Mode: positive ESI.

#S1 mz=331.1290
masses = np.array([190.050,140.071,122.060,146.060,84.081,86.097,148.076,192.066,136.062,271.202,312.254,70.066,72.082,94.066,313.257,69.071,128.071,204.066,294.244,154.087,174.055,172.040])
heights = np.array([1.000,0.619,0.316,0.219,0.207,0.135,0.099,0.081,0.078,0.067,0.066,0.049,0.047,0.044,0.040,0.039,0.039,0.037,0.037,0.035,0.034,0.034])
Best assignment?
Tentative composition C12H24N2NaO5S+. This ion alone may not settle the call. Estimated probability 0.59. It comes off at 561 s.

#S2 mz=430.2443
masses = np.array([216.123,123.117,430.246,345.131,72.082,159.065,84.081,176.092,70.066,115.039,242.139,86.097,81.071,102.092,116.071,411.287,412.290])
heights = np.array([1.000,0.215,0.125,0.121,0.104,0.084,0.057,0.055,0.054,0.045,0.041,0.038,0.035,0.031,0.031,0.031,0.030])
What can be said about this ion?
Tentative composition C21H36NO8+. Estimated probability 0.58. It comes off at 565 s.
Chance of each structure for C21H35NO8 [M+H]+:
  0.14 CC1(C)CC(OC(=O)CCCC(=O)O)CC(C)(C)N1CCOC(=O)CCCC(=O)O (in silico)
  0.86 other

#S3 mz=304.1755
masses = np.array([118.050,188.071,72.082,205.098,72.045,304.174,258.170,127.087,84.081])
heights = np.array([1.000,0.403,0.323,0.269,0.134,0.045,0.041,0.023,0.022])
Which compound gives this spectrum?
Tentative composition C14H26NO6+. Estimated probability 0.62. It comes off at 562 s.
Chance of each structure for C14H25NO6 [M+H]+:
  0.23 CC(C)(C)OC(=O)CN(CC(=O)O)CC(=O)OC(C)(C)C
  0.77 other

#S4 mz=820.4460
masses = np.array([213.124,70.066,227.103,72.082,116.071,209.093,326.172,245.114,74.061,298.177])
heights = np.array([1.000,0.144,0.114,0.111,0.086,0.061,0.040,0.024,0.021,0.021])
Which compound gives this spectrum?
Fragments with one fitting formula: 116.071 C5H10NO2+, 72.082 C4H10N+, 70.066 C4H8N+. No formula scored well. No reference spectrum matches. It comes off at 564 s.

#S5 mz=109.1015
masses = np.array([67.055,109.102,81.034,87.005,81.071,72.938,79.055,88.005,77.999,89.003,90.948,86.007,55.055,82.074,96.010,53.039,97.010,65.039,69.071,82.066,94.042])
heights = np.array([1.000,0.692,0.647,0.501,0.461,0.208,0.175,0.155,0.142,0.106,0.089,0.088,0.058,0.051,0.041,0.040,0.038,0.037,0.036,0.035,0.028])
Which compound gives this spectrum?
Mass differences fit C2H4 to 81.071, C3H6 to 67.055. Composition C8H13+; not identified further. It comes off at 564 s.

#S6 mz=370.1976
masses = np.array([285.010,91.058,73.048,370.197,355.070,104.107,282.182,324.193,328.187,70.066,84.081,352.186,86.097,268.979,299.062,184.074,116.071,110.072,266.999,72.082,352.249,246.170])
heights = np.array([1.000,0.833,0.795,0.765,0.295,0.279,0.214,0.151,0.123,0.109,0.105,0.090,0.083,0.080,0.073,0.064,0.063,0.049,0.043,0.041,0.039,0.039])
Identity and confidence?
Mass differences fit C2H2O to 328.187, CH2O2 to 324.193. Fragments with one fitting formula: 116.071 C5H10NO2+, 104.107 C5H14NO+, 86.097 C5H12N+, 84.081 C5H10N+, 70.066 C4H8N+. Possible markers: 104.107 (choline). No formula scored well. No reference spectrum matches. It comes off at 562 s.

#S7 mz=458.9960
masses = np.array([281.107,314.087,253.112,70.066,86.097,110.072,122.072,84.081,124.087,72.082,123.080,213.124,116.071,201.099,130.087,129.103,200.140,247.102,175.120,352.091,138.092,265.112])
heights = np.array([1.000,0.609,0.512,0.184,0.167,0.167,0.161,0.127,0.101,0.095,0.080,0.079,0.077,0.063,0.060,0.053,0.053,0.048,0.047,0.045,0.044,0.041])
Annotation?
Fragments with one fitting formula: 124.087 C6H10N3+, 122.072 C6H8N3+, 116.071 C5H10NO2+, 110.072 C5H8N3+, 86.097 C5H12N+, 84.081 C5H10N+, 72.082 C4H10N+, 70.066 C4H8N+. Possible markers: 110.072 (histidine immonium), 70.066 (proline immonium). No formula scored well. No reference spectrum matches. It comes off at 564 s.

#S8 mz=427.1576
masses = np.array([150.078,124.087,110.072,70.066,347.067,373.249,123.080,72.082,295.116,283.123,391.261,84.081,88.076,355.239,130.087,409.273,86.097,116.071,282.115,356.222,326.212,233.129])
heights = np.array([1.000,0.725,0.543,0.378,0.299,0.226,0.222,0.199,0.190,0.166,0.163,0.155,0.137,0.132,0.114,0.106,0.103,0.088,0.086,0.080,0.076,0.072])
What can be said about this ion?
Mass differences fit C5H8O4 to 295.116. [M+H]+ of C16H22N6O8; best candidate, uncertain: CC(O)C(NC(=O)N(C)c1ncnc2c1ncn2C1OC(CO)C(O)C1O)C(=O)O. Class: Purine nucleosides. This scan alone may not settle the call. Estimated probability 0.59. It comes off at 562 s.
Chance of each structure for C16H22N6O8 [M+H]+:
  0.59 CC(O)C(NC(=O)N(C)c1ncnc2c1ncn2C1OC(CO)C(O)C1O)C(=O)O
  0.03 CN(C(=O)NC1OCC(O)C1O)c1ncnc2c1ncn2C1OC(CO)C(O)C1O
  0.03 CC(O)C(NC(=O)N(C)c1ncnc2c1ncn2C1(CO)OCC(O)C1O)C(=O)O
  0.35 other

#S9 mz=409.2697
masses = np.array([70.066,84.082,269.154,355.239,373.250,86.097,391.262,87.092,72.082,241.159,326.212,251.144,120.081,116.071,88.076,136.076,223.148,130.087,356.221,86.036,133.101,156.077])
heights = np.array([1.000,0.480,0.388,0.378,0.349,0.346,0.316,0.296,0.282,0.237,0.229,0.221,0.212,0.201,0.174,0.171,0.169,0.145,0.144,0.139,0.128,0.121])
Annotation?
Mass differences fit H2O to 391.262, 2 H2O to 373.250, 3 H2O to 355.239. Tentative composition C22H37N2O5+. This scan alone may not settle the call. Estimated probability 0.79. It comes off at 564 s.

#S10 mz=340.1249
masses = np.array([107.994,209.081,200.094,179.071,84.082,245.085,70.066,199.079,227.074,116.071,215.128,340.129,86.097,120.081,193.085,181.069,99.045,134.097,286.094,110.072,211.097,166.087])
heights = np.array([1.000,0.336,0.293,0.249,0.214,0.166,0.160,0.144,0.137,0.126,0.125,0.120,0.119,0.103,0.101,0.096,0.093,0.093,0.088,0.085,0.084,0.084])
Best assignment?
Tentative composition C13H18N5O6+. This scan alone may not settle the call. Estimated probability 0.53. It comes off at 563 s.
Chance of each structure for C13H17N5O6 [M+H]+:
  0.15 CC(Nc1nc2c(ncn2C2CC(O)C(CO)O2)c(=O)[nH]1)C(=O)O
  0.85 other

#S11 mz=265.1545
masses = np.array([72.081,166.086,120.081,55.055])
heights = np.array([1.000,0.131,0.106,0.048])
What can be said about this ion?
[M+H]+ of C14H20N2O3; probably Valylphenylalanine, CC(C)C(N)C(=O)NC(Cc1ccccc1)C(=O)O or a near isomer. Estimated probability 0.77. It comes off at 562 s.
Chance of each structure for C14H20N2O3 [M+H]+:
  0.77 Valylphenylalanine, CC(C)C(N)C(=O)NC(Cc1ccccc1)C(=O)O
  0.23 other

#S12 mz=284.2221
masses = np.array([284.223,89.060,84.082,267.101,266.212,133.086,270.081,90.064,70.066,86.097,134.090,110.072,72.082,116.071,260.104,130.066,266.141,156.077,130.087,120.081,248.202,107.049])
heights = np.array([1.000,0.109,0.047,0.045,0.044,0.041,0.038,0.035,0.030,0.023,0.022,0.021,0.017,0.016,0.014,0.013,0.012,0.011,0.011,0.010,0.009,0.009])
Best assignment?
Mass differences fit H2O to 266.212. Tentative composition C16H30NO3+. Estimated probability 0.83. It comes off at 563 s.

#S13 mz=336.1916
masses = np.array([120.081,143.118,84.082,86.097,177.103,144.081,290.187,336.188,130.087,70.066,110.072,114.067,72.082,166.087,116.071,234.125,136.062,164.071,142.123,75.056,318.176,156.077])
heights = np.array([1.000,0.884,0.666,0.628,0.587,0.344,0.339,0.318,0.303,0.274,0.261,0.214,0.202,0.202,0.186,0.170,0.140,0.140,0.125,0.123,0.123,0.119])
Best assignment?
Mass differences fit CH2O2 to 290.187. [M+H]+ of C17H25N3O4; a weak lead is Gly-Leu-Phe, CC(C)CC(NC(=O)CN)C(=O)NC(Cc1ccccc1)C(=O)O or something close to it. Estimated probability 0.51. It comes off at 563 s.
Chance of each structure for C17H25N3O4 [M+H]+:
  0.21 Gly-Leu-Phe, CC(C)CC(NC(=O)CN)C(=O)NC(Cc1ccccc1)C(=O)O
  0.06 Leu-Gly-Phe, CC(C)CC(N)C(=O)NCC(=O)NC(Cc1ccccc1)C(=O)O
  0.06 Gly-Ile-Phe, CCC(C)C(NC(=O)CN)C(=O)NC(Cc1ccccc1)C(=O)O
  0.05 Gly-Phe-Leu, CC(C)CC(NC(=O)C(Cc1ccccc1)NC(=O)CN)C(=O)O
  0.62 other

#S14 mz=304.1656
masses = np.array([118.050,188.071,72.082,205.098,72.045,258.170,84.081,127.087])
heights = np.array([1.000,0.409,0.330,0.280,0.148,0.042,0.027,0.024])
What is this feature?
[M+H]+ of C16H21N3O3; probably Val-trp, CC(C)C(N)C(=O)NC(Cc1c[nH]c2ccccc12)C(=O)O or a near isomer. Class: Carboxylic acids and derivatives. Estimated probability 0.85. It comes off at 562 s.
Chance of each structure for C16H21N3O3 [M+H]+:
  0.85 Val-trp, CC(C)C(N)C(=O)NC(Cc1c[nH]c2ccccc12)C(=O)O
  0.15 other

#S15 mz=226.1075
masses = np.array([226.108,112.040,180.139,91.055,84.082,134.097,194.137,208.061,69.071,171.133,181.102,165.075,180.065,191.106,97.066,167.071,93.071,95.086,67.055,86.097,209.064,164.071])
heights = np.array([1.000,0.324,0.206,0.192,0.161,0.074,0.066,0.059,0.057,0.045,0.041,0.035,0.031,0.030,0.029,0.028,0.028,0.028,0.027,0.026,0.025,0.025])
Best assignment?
Tentative composition C11H16NO4+. Estimated probability 0.85. It comes off at 563 s.

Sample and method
Organism: Mus musculus
MS platform: Q-Exactive
Study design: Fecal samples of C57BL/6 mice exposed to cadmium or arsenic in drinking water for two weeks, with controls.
Method: nanoLC Q-Exactive positive DDA
Material: feces
Time: 2 weeks exposure
Medium: drinking water
Strain: C57BL/6
Dataset: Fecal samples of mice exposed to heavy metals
